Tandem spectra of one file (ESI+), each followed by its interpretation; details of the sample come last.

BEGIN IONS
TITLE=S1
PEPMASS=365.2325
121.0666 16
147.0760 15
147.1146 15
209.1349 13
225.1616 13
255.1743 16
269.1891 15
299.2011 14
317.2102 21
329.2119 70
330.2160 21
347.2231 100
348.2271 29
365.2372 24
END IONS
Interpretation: The ion is C21H33O5+. Retention 4.4 min.

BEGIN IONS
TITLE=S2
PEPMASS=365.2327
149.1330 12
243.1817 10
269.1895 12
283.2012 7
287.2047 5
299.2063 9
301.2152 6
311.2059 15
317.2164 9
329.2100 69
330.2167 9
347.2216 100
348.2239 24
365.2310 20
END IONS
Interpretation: [M+H]+ of C21H32O5; best candidate, uncertain: Tetrahydrocortisone, CC12CCC(O)CC1CCC1C2C(=O)CC2(C)C1CCC2(O)C(=O)CO. This scan alone may not settle the call. Estimated probability 0.52. Retention 4.4 min.
Fragment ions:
- 149.1330 C11H17+
- 269.1895 C19H25O+
- 301.2152 C20H29O2+
- 329.2100 C21H29O3+
- 347.2216 C21H31O4+
- 365.2310 C21H33O5+ precursor
Possible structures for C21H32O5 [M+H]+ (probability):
- Tetrahydrocortisone, CC12CCC(O)CC1CCC1C2C(=O)CC2(C)C1CCC2(O)C(=O)CO: 0.52
- not listed: 0.48

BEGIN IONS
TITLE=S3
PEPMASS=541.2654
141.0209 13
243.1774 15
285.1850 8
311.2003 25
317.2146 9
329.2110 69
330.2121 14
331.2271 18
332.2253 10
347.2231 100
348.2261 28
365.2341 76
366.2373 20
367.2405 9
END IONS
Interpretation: The ion is C27H41O11+. This scan alone may not settle the call. Retention 4.4 min.

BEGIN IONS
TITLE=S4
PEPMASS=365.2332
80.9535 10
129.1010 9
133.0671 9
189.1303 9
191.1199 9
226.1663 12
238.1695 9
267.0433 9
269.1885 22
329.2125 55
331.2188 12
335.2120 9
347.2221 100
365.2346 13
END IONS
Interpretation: Ion formula probably C21H33O5+. Retention 4.4 min.

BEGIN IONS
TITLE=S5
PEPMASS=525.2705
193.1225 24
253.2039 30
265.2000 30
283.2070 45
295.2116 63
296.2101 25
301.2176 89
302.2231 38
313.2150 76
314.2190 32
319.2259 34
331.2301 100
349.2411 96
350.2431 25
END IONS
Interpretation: Ion formula probably C27H41O10+. This scan alone may not settle the call. Retention 4.5 min.

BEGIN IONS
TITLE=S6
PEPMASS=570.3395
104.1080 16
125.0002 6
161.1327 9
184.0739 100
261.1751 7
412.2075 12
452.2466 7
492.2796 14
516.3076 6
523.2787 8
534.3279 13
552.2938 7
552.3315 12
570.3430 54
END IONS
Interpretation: A weak lead: LPC 18:1;O3, C26H52NO10P, [M+H]+. This scan alone may not settle the call. Estimated probability 0.74. Retention 4.5 min.
Fragment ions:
- 125.0002 C2H6O4P+
- 161.1327 C12H17+
- 516.3076 C26H47NO7P+
- 552.3315 C26H51NO9P+
- 570.3430 C26H53NO10P+ precursor

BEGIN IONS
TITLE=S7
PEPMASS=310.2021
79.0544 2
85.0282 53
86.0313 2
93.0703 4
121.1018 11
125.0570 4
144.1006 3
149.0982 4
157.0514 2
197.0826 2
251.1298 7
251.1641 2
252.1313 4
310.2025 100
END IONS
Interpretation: The ion is C17H28NO4+. This scan alone may not settle the call. Estimated probability 0.97. Retention 4.5 min.
Fragment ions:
- 79.0544 C6H7+
- 85.0282 C4H5O2+
- 93.0703 C7H9+
- 121.1018 C9H13+
- 251.1641 C15H23O3+
- 310.2025 C17H28NO4+ precursor

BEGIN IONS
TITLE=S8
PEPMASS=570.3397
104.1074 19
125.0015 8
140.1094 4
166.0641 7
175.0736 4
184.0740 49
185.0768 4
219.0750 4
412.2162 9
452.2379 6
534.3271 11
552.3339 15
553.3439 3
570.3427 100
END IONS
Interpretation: A weak lead: LPC 18:1;O3, C26H52NO10P, [M+H]+. This scan alone may not settle the call. Estimated probability 0.85. Retention 4.5 min.
Fragment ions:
- 104.1074 C5H14NO+
- 166.0641 C12H8N+
- 570.3427 C26H53NO10P+ precursor

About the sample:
Species: Homo sapiens
Acquired on: maXis 4G
Preparation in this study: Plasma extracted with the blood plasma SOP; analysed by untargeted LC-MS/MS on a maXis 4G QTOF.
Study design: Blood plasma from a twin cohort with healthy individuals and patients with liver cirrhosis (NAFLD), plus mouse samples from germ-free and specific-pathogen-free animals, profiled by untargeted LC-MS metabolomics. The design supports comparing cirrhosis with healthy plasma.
Material: blood plasma
Clinical group: healthy
Data set: Nobel twin study blood plasma
